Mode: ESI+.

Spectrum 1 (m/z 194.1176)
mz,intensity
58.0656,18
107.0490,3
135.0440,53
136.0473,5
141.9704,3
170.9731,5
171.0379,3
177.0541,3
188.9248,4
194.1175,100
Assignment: Composition C11H16NO2+; not identified further. This scan alone may not settle the call. (p = 0.98). tR 3 s.
Peaks:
58.0656: C3H8N+ (loss of C8H8O2)
107.0490: C7H7O+ (loss of C4H9NO)
135.0440: C8H7O2+ (loss of C3H9N)
194.1175: C11H16NO2+ precursor
Possible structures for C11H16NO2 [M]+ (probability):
(4-carboxyphenyl)methyl-trimethylazanium, C[N+](C)(C)Cc1ccc(C(=O)O)cc1, p=30%
(3-carboxyphenyl)methyl-trimethylazanium, C[N+](C)(C)Cc1cccc(C(=O)O)c1, p=3%
none of these, p=67%

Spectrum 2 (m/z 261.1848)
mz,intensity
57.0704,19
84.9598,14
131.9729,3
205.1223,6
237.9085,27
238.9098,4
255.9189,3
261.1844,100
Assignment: Tentative composition C17H25O2+. This scan alone may not settle the call. tR 3 s.

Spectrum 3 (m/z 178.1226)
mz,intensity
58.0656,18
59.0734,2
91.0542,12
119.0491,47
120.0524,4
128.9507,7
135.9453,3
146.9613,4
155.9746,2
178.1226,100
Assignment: Likely trimethyl(phenacyl)azanium, C[N+](C)(C)CC(=O)c1ccccc1 (C11H16NO, [M]+). (p = 0.75). tR 4 s.
Peaks:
58.0656: C3H8N+ dimethyliminium
91.0542: C7H7+ (loss of C4H9NO)
119.0491: C8H7O+ (piece *CC(=O)c1ccccc1)
178.1226: C11H16NO+ precursor
Possible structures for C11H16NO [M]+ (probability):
trimethyl(phenacyl)azanium, C[N+](C)(C)CC(=O)c1ccccc1, p=75%
none of these, p=25%

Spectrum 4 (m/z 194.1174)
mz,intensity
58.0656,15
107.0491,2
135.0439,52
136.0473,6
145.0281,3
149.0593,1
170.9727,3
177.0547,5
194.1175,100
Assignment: Tentatively (4-carboxyphenyl)methyl-trimethylazanium, C[N+](C)(C)Cc1ccc(C(=O)O)cc1 (C11H16NO2, [M]+). (p = 0.56). tR 13 s.
Peaks:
58.0656: C3H8N+ (loss of C8H8O2)
107.0491: C7H7O+ (loss of C4H9NO)
135.0439: C8H7O2+ (loss of C3H9N)
194.1175: C11H16NO2+ precursor
Possible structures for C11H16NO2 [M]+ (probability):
(4-carboxyphenyl)methyl-trimethylazanium, C[N+](C)(C)Cc1ccc(C(=O)O)cc1, p=56%
(3-carboxyphenyl)methyl-trimethylazanium, C[N+](C)(C)Cc1cccc(C(=O)O)c1, p=6%
none of these, p=38%

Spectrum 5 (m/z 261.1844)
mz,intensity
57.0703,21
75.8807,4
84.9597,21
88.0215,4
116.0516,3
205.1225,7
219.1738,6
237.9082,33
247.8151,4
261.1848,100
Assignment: Tentative composition C17H25O2+. This scan alone may not settle the call. tR 13 s.

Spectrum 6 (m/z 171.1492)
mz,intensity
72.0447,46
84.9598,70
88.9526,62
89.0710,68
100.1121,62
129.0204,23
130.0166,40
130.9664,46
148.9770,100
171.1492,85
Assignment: Likely formula C9H18N2O ([M+H]+, ion C9H19N2O+). Much of the strong signal is not assigned to this ion. tR 14 s.

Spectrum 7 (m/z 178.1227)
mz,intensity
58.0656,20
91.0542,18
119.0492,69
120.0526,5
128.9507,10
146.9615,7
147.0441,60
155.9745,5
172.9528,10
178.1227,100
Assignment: Likely trimethyl(phenacyl)azanium, C[N+](C)(C)CC(=O)c1ccccc1 (C11H16NO, [M]+). This scan alone may not settle the call. (p = 0.72). tR 25 s.
Peaks:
58.0656: C3H8N+ dimethyliminium
91.0542: C7H7+ (loss of C4H9NO)
119.0492: C8H7O+ (piece *CC(=O)c1ccccc1)
178.1227: C11H16NO+ precursor
Possible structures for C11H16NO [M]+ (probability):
trimethyl(phenacyl)azanium, C[N+](C)(C)CC(=O)c1ccccc1, p=72%
none of these, p=28%

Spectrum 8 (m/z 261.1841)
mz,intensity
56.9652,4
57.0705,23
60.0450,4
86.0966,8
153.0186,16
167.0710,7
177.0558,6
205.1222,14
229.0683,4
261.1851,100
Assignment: Losses from the precursor: C4H8 to 205.1222. Low-mass fragments fit 86.0966 C5H12N+, 60.0450 C2H6NO+, 57.0705 C4H9+. tR 26 s.

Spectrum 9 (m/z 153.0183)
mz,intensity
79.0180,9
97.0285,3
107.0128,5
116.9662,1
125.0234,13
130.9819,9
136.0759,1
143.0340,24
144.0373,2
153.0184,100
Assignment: Composition C7H5O4+; not identified further. This scan alone may not settle the call. tR 27 s.

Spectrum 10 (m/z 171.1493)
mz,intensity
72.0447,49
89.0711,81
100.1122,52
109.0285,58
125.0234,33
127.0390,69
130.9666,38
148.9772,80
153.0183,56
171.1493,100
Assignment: Likely formula C9H18N2O ([M+H]+, ion C9H19N2O+). Much of the strong signal is not assigned to this ion. tR 33 s.

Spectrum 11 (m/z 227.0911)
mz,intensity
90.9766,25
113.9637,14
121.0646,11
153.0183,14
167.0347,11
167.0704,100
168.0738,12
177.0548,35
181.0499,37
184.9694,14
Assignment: Likely formula C11H14O5 ([M+H]+, ion C11H15O5+). (p = 0.81). tR 35 s.
Peaks:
121.0646: C8H9O+ (loss of C3H6O4)
153.0183: C7H5O4+ (loss of C4H10O)
167.0347: C8H7O4+ (loss of C3H8O)
167.0704: C9H11O3+ (loss of C2H4O2)
177.0548: C10H9O3+ (loss of CH6O2)
181.0499: C9H9O4+ (loss of C2H6O)

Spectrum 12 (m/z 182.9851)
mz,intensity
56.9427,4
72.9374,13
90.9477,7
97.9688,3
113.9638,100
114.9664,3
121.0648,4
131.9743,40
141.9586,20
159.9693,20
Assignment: Reads as inorganic or metal-containing ion. (p = 0.80). tR 36 s.

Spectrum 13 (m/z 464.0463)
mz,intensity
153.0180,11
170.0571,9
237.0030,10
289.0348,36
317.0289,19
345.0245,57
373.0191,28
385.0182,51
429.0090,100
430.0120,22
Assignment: Losses from the precursor: H2O + NH3 to 429.0090. Candidate ion formulas, none certain: C19H14NO13+, score 0.46. tR 40 s.

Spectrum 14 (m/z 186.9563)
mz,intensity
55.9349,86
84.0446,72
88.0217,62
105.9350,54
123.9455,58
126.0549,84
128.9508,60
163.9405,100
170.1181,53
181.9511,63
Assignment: Reads as inorganic or metal-containing ion. (p = 0.80). tR 41 s.

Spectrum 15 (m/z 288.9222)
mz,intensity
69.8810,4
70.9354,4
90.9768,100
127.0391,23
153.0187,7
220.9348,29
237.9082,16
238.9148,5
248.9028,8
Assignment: Reads as inorganic or metal-containing ion. (p = 0.80). tR 43 s.

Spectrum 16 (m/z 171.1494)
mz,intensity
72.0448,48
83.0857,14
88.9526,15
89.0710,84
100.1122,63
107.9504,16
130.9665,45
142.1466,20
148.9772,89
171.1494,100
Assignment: Likely formula C9H18N2O ([M+H]+, ion C9H19N2O+). (p = 0.87). tR 43 s.
Peaks:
72.0448: C3H6NO+ (loss of C6H13N)
83.0857: C6H11+ (loss of C3H8N2O)
89.0710: C3H9N2O+ (loss of C6H10)
100.1122: C6H14N+ (loss of C3H5NO)
171.1494: C9H19N2O+ precursor
Possible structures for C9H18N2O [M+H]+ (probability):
3-Cyclohexyl-1,1-dimethylurea, CN(C)C(=O)NC1CCCCC1, p=32%
1-Cyclohexyl-3-ethylurea, CCNC(=O)NC1CCCCC1, p=4%
none of these, p=64%

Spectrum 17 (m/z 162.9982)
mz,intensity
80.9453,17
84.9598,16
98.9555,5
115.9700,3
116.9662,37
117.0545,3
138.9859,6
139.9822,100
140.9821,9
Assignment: Reads as inorganic or metal-containing ion. (p = 0.80). tR 44 s.

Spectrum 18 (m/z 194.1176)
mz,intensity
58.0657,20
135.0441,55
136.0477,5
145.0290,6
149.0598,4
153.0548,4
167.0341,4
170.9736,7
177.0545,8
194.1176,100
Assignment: Tentatively (4-carboxyphenyl)methyl-trimethylazanium, C[N+](C)(C)Cc1ccc(C(=O)O)cc1 (C11H16NO2, [M]+). (p = 0.54). tR 44 s.
Peaks:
58.0657: C3H8N+ (loss of C8H8O2)
135.0441: C8H7O2+ (loss of C3H9N)
149.0598: C9H9O2+ (loss of C2H7N)
194.1176: C11H16NO2+ precursor
Possible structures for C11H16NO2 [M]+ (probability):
(4-carboxyphenyl)methyl-trimethylazanium, C[N+](C)(C)Cc1ccc(C(=O)O)cc1, p=54%
(3-carboxyphenyl)methyl-trimethylazanium, C[N+](C)(C)Cc1cccc(C(=O)O)c1, p=6%
none of these, p=40%

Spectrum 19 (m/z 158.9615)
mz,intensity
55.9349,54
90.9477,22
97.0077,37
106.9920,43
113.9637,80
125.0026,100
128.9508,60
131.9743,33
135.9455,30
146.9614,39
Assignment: Reads as inorganic or metal-containing ion. (p = 0.80). tR 47 s.

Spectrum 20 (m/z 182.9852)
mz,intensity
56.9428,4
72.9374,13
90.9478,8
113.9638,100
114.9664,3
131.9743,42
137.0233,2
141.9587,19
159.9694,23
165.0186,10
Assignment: Reads as inorganic or metal-containing ion. (p = 0.80). tR 47 s.

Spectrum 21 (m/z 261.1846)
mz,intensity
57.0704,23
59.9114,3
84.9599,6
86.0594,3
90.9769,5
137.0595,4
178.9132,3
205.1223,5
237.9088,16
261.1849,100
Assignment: Tentative composition C17H25O2+. This scan alone may not settle the call. tR 50 s.

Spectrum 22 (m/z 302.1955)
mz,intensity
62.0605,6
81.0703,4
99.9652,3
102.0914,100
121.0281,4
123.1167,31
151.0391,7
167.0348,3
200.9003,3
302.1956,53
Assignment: Tentatively CC1(C)CC(OC(=O)CCC(=O)O)CC(C)(C)N1CCO (C15H27NO5, [M+H]+). (p = 0.63). tR 53 s.
Peaks:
62.0605: C2H8NO+
81.0703: C6H9+
102.0914: C5H12NO+
123.1167: C9H15+ (loss of C6H13NO5)
151.0391: C8H7O3+ (loss of C7H21NO2)
302.1956: C15H28NO5+ precursor
Possible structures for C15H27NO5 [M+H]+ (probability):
CC1(C)CC(OC(=O)CCC(=O)O)CC(C)(C)N1CCO, p=63%
CC1(C)CC(O)CC(C)(C)N1CCOC(=O)CCC(=O)O, p=5%
CCON1C(C)(C)CC(OC(=O)CCC(=O)O)CC1(C)C, p=4%
CC(O)N1C(C)(C)CC(OC(=O)CCC(=O)O)CC1(C)C, p=3%
none of these, p=25%

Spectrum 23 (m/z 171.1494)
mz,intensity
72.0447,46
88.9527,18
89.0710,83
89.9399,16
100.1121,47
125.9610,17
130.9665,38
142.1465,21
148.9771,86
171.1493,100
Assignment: Likely formula C9H18N2O ([M+H]+, ion C9H19N2O+). tR 53 s.

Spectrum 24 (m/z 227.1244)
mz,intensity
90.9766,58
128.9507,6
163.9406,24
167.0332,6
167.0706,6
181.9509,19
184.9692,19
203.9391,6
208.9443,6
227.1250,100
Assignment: Reads as inorganic or metal-containing ion. (p = 0.80). tR 57 s.

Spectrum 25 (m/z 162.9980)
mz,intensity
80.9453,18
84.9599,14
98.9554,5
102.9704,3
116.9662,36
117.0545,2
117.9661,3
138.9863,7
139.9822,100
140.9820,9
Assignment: Reads as inorganic or metal-containing ion. (p = 0.80). tR 58 s.

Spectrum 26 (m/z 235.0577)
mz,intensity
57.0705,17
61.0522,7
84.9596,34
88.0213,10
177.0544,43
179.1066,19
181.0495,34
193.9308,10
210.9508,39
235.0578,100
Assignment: Composition C10H12NaO5+; not identified further. This ion alone may not settle the call. tR 61 s.

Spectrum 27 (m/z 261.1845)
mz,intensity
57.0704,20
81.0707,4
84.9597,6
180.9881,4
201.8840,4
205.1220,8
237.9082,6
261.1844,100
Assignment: Composition C17H25O2+; not identified further. This scan alone may not settle the call. (p = 0.96). tR 62 s.
Peaks:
57.0704: C4H9+
81.0707: C6H9+ (loss of C11H16O2)
205.1220: C13H17O2+ (loss of C4H8)
261.1844: C17H25O2+ precursor

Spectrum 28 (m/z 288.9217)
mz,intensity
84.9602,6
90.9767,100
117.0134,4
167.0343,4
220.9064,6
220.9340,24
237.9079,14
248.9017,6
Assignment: Reads as inorganic or metal-containing ion. (p = 0.80). tR 63 s.

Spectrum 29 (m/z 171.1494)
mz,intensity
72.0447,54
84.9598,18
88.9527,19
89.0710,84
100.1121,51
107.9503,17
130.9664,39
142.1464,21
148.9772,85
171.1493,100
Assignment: Likely formula C9H18N2O ([M+H]+, ion C9H19N2O+). (p = 0.88). tR 64 s.
Peaks:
72.0447: C3H6NO+ (loss of C6H13N)
89.0710: C3H9N2O+ (loss of C6H10)
100.1121: C6H14N+ (loss of C3H5NO)
171.1493: C9H19N2O+ precursor
Possible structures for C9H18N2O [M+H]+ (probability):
3-Cyclohexyl-1,1-dimethylurea, CN(C)C(=O)NC1CCCCC1, p=32%
1-Cyclohexyl-3-ethylurea, CCNC(=O)NC1CCCCC1, p=4%
none of these, p=64%

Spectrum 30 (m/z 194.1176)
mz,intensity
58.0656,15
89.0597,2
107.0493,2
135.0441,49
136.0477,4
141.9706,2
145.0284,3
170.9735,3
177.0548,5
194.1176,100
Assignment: Tentatively (4-carboxyphenyl)methyl-trimethylazanium, C[N+](C)(C)Cc1ccc(C(=O)O)cc1 (C11H16NO2, [M]+). (p = 0.56). tR 65 s.
Peaks:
58.0656: C3H8N+ (loss of C8H8O2)
107.0493: C7H7O+ (loss of C4H9NO)
135.0441: C8H7O2+ (loss of C3H9N)
194.1176: C11H16NO2+ precursor
Possible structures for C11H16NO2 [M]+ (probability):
(4-carboxyphenyl)methyl-trimethylazanium, C[N+](C)(C)Cc1ccc(C(=O)O)cc1, p=56%
(3-carboxyphenyl)methyl-trimethylazanium, C[N+](C)(C)Cc1cccc(C(=O)O)c1, p=6%
none of these, p=38%

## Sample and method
Source: Mus musculus
Acquired on: Q Exactive
Study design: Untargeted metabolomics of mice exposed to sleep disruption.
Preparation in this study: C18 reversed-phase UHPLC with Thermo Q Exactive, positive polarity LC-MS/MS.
Strain: C57BL/6N
Method: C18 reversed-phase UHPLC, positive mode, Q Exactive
Treatment: sleep disruption (group not specified)
Title: ONR MouseStudy
Tags: Sleep disruption
